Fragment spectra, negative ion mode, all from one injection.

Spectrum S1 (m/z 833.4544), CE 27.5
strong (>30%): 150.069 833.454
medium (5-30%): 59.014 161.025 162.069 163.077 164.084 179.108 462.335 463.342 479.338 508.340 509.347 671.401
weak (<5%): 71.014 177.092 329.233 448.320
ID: Low-mass fragments fit 71.014 C3H3O2-, 59.014 C2H3O2-.

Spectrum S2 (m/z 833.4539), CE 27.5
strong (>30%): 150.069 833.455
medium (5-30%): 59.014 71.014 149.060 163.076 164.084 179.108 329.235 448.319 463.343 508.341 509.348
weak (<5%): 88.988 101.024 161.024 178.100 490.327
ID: Losses from the precursor: C12H20O10 to 509.348. Low-mass fragments fit 101.024 C4H5O3-, 71.014 C3H3O2-, 59.014 C2H3O2-.

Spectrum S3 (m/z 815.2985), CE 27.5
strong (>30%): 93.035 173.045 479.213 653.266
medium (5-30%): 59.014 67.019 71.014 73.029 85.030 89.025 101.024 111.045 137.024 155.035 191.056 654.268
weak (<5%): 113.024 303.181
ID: Likely formula C37H52O20 ([M-H]-, ion C37H51O20-). (p = 0.85).
Assigned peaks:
653.266 = C28H45O17-
479.213 = C21H35O12-
303.181 = C15H27O6-
191.056 = C7H11O6-
173.045 = C7H9O5-
155.035 = C7H7O4-
137.024 = C7H5O3-
113.024 = C5H5O3-
111.045 = C6H7O2-
101.024 = C4H5O3-
93.035 = C6H5O-
89.025 = C3H5O3-
85.030 = C4H5O2-
73.029 = C3H5O2-
71.014 = C3H3O2-
67.019 = C4H3O-
59.014 = C2H3O2-

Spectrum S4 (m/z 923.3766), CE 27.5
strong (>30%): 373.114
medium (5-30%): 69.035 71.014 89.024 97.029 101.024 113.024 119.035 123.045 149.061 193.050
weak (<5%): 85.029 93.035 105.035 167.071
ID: Low-mass fragments fit 123.045 C7H7O2-, 119.035 C4H7O4-, 113.024 C5H5O3-, 101.024 C4H5O3-, 97.029 C5H5O2-, 89.024 C3H5O3-, 71.014 C3H3O2-, 69.035 C4H5O-.

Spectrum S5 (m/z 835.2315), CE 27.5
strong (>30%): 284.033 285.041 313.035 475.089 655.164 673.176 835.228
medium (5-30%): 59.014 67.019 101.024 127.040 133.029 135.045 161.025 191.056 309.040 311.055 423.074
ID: Likely formula C38H44O21 ([M-H]-, ion C38H43O21-). (p = 0.86).
Assigned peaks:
835.228 = precursor
475.089 = C22H19O12-
423.074 = C22H15O9-
313.035 = C16H9O7-
285.041 = C15H9O6-
284.033 = C15H8O6-•
191.056 = C7H11O6-
161.025 = C9H5O3-
135.045 = C8H7O2-
133.029 = C8H5O2-
127.040 = C6H7O3-
101.024 = C4H5O3-
67.019 = C4H3O-
59.014 = C2H3O2-

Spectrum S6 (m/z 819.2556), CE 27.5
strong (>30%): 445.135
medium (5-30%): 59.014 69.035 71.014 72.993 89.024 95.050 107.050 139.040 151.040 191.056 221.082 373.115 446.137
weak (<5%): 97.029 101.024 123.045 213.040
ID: Tentative composition C35H47O22-.

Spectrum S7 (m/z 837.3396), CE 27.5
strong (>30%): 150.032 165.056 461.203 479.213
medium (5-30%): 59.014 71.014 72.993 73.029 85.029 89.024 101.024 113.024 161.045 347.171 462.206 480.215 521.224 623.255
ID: Low-mass fragments fit 113.024 C5H5O3-, 101.024 C4H5O3-, 89.024 C3H5O3-, 85.029 C4H5O2-, 73.029 C3H5O2-, 72.993 C2HO3-, 71.014 C3H3O2-, 59.014 C2H3O2-.

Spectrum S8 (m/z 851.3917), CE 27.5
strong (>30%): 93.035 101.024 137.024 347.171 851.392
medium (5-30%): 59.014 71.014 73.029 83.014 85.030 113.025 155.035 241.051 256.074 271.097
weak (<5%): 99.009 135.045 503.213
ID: Tentative composition C39H63O20-. (p = 0.65).
Assigned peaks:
851.392 = precursor
503.213 = C23H35O12-
347.171 = C16H27O8-
271.097 = C16H15O4-
241.051 = C14H9O4-
155.035 = C7H7O4-
137.024 = C7H5O3-
135.045 = C8H7O2-
113.025 = C5H5O3-
101.024 = C4H5O3-
99.009 = C4H3O3-
93.035 = C6H5O-
85.030 = C4H5O2-
83.014 = C4H3O2-
73.029 = C3H5O2-
71.014 = C3H3O2-
59.014 = C2H3O2-

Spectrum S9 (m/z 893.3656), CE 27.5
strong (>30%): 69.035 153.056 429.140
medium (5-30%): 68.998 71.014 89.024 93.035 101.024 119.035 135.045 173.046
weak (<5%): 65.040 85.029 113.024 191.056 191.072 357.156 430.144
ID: Low-mass fragments fit 153.056 C8H9O3-, 119.035 C4H7O4-, 101.024 C4H5O3-, 93.035 C6H5O-, 89.024 C3H5O3-, 71.014 C3H3O2-, 69.035 C4H5O-. Possible markers: 93.035 (phenolate).

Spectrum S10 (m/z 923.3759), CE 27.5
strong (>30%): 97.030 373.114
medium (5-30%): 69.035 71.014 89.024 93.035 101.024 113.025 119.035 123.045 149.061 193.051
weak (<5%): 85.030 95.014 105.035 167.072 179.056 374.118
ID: Low-mass fragments fit 123.045 C7H7O2-, 119.035 C4H7O4-, 113.025 C5H5O3-, 101.024 C4H5O3-, 97.030 C5H5O2-, 93.035 C6H5O-, 89.024 C3H5O3-, 71.014 C3H3O2-, 69.035 C4H5O-. Possible markers: 89.024 (lactate).

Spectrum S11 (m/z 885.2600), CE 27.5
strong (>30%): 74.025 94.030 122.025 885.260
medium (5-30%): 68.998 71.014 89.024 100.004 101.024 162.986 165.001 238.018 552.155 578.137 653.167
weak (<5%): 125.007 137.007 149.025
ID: Low-mass fragments fit 101.024 C4H5O3-, 100.004 C3H2NO3-, 94.030 C5H4NO-, 89.024 C3H5O3-, 74.025 C2H4NO2-, 71.014 C3H3O2-. Possible markers: 74.025 (glycinate).

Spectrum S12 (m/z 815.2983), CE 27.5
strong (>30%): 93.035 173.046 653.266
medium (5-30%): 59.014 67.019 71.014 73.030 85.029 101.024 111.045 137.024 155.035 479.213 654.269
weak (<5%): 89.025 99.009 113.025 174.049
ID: Likely formula C37H52O20 ([M-H]-, ion C37H51O20-). (p = 0.85).
Assigned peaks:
653.266 = C28H45O17-
479.213 = C21H35O12-
173.046 = C7H9O5-
155.035 = C7H7O4-
137.024 = C7H5O3-
113.025 = C5H5O3-
111.045 = C6H7O2-
101.024 = C4H5O3-
93.035 = C6H5O-
85.029 = C4H5O2-
73.030 = C3H5O2-
71.014 = C3H3O2-
67.019 = C4H3O-
59.014 = C2H3O2-

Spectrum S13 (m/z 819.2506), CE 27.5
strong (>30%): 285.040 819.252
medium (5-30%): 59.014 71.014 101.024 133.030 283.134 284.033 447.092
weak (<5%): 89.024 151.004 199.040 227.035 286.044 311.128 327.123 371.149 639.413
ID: Low-mass fragments fit 101.024 C4H5O3-, 71.014 C3H3O2-, 59.014 C2H3O2-.

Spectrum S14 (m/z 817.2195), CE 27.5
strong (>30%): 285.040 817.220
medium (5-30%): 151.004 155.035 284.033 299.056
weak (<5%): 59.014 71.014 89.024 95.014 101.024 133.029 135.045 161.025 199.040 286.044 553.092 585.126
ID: Likely formula C38H42O20 ([M-H]-, ion C38H41O20-). Class: Flavonoids. (p = 0.86).
Assigned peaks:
817.220 = precursor
299.056 = C16H11O6-
285.040 = C15H9O6-
284.033 = C15H8O6-•
155.035 = C7H7O4-
133.029 = C8H5O2-

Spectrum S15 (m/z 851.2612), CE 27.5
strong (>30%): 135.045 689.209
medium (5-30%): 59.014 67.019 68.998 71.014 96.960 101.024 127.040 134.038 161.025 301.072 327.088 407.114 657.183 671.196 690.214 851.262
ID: Tentative composition C39H47O21-. (p = 0.61).
Assigned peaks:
851.262 = precursor
689.209 = C33H37O16-
657.183 = C32H33O15-
407.114 = C23H19O7-
327.088 = C18H15O6-
301.072 = C16H13O6-
161.025 = C9H5O3-
135.045 = C8H7O2-
127.040 = C6H7O3-
101.024 = C4H5O3-
71.014 = C3H3O2-
68.998 = C3HO2-
67.019 = C4H3O-
59.014 = C2H3O2-

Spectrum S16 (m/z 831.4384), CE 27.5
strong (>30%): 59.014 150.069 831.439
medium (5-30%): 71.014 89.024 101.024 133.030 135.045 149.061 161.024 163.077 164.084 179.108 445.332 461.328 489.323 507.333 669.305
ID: Tentative composition C41H67O17-. (p = 0.79).
Assigned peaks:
831.439 = precursor
507.333 = C29H47O7-
489.323 = C29H45O6-
461.328 = C28H45O5-
445.332 = C28H45O4-
179.108 = C11H15O2-
164.084 = C10H12O2-•
163.077 = C10H11O2-
161.024 = C9H5O3-
150.069 = C9H10O2-•
149.061 = C9H9O2-
135.045 = C8H7O2-
133.030 = C8H5O2-
101.024 = C4H5O3-
89.024 = C3H5O3-
71.014 = C3H3O2-
59.014 = C2H3O2-

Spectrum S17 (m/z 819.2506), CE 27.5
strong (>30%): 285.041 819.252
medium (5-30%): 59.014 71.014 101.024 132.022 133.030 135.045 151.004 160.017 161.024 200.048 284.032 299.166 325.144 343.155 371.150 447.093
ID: Low-mass fragments fit 101.024 C4H5O3-, 71.014 C3H3O2-, 59.014 C2H3O2-.

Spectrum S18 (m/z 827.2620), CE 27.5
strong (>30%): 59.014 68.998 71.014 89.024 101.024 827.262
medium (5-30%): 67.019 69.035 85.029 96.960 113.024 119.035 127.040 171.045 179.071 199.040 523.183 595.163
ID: Likely formula C37H48O21 ([M-H]-, ion C37H47O21-). (p = 0.87).
Assigned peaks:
827.262 = precursor
523.183 = C25H31O12-
199.040 = C12H7O3-
179.071 = C10H11O3-
171.045 = C11H7O2-
127.040 = C6H7O3-
119.035 = C4H7O4-
113.024 = C5H5O3-
101.024 = C4H5O3-
89.024 = C3H5O3-
85.029 = C4H5O2-
71.014 = C3H3O2-
69.035 = C4H5O-
68.998 = C3HO2-
67.019 = C4H3O-
59.014 = C2H3O2-

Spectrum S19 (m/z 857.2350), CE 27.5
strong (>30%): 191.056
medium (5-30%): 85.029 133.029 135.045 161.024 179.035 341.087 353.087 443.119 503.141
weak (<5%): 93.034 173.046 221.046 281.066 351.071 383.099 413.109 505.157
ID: Likely formula C36H44O21 ([M+HCOO]-, ion C37H45O23-). (p = 0.71).
Assigned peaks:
503.141 = C21H27O14-
341.087 = C15H17O9-
191.056 = C7H11O6-
179.035 = C9H7O4-
161.024 = C9H5O3-
135.045 = C8H7O2-
133.029 = C8H5O2-
85.029 = C4H5O2-

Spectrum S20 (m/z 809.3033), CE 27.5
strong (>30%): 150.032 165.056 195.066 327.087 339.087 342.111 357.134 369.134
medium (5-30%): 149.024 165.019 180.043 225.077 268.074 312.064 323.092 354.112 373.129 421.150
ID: Tentatively COc1cc(C(O)C(CO)Oc2c(OC)cc(C(O)C(CO)Oc3c(OC)cc(C4Oc5c(OC)cc(C=CCO)cc5C4CO)cc3OC)cc2OC)ccc1O or a related isomer (C42H50O16, [M-H]-). (p = 0.51).
Assigned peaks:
421.150 = C21H25O9-
373.129 = C20H21O7-
369.134 = C21H21O6-
357.134 = C20H21O6-
354.112 = C20H18O6-•
342.111 = C19H18O6-•
339.087 = C19H15O6-
327.087 = C18H15O6-
323.092 = C19H15O5-
312.064 = C17H12O6-•
268.074 = C16H12O4-•
225.077 = C11H13O5-
195.066 = C10H11O4-
180.043 = C9H8O4-•
165.056 = C9H9O3-
165.019 = C8H5O4-
150.032 = C8H6O3-•
149.024 = C8H5O3-
Chance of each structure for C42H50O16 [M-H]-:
COc1cc(C(O)C(CO)Oc2c(OC)cc(C(O)C(CO)Oc3c(OC)cc(C4Oc5c(OC)cc(C=CCO)cc5C4CO)cc3OC)cc2OC)ccc1O (37%)
Phyllostadimer A, COc1cc(C(O)C2COC(c3cc(OC)c(O)c(OC)c3)C(C3COC(C(O)c4ccc(O)c(OC)c4)COC3c3cc(OC)c(O)c(OC)c3)CO2)ccc1O (10%)
COc1cc(C(O)C(CO)Oc2c(OC)cc(C3OCC4C(c5cc(OC)c(OC(CO)C(O)c6ccc(O)c(OC)c6)c(OC)c5)OCC34)cc2OC)ccc1O (3%)
none of these (50%)

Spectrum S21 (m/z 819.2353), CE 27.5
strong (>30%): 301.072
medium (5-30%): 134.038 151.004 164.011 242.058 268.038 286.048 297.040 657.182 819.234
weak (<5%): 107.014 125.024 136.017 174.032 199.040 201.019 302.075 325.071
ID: Tentative composition C38H43O20-. (p = 0.83).
Assigned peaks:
819.234 = precursor
657.182 = C32H33O15-
301.072 = C16H13O6-
297.040 = C16H9O6-
199.040 = C12H7O3-
125.024 = C6H5O3-

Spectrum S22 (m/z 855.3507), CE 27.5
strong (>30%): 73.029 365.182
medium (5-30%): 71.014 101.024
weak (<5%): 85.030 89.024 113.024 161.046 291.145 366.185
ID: Low-mass fragments fit 101.024 C4H5O3-, 73.029 C3H5O2-, 71.014 C3H3O2-.

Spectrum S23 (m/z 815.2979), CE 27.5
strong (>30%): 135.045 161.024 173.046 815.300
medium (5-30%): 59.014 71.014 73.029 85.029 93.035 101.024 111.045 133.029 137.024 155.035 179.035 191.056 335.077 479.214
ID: Tentative composition C37H51O20-. (p = 0.89).
Assigned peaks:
815.300 = precursor
479.214 = C21H35O12-
335.077 = C16H15O8-
191.056 = C7H11O6-
179.035 = C9H7O4-
173.046 = C7H9O5-
161.024 = C9H5O3-
155.035 = C7H7O4-
137.024 = C7H5O3-
135.045 = C8H7O2-
133.029 = C8H5O2-
111.045 = C6H7O2-
101.024 = C4H5O3-
93.035 = C6H5O-
85.029 = C4H5O2-
73.029 = C3H5O2-
71.014 = C3H3O2-
59.014 = C2H3O2-
